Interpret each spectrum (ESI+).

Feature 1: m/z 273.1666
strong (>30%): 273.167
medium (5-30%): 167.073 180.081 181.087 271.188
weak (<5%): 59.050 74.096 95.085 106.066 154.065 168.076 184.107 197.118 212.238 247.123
By mass alone: 74.096 C4H12N+. Retention 13.5 min.

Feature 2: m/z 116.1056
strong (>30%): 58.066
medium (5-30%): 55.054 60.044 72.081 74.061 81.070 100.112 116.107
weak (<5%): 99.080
Ion formula probably C6H14NO+. Retention 15.0 min.
Peak assignments: 55.054 = C4H7+ (C2H7NO lost); 58.066 = C3H8N+ (C3H6O lost); 60.044 = C2H6NO+ (C4H8 lost); 72.081 = C4H10N+ (C2H4O lost); 74.061 = C3H8NO+ (C3H6 lost); 81.070 = C6H9+ (H2O + NH3 lost); 116.107 = C6H14NO+ precursor

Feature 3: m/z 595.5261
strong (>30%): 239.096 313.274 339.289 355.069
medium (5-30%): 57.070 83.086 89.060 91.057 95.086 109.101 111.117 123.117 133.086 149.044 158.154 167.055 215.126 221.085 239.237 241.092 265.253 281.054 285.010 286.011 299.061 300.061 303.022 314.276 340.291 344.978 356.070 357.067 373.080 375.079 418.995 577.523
Ion formula probably C37H71O5+. Retention 11.7 min.

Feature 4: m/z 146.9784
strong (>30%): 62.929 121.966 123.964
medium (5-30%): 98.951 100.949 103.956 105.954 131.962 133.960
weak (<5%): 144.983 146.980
Reads as inorganic or metal-containing ion. Retention 14.9 min.

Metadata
Organism: Taonia atomaria
Mass spectrometer: LCMS-qTOF
Preparation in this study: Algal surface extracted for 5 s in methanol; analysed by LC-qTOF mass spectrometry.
Material: algal surface extract
Extract: methanol, 5 s surface dip
Project: Taonia atomaria EMPREINTES project
Accession: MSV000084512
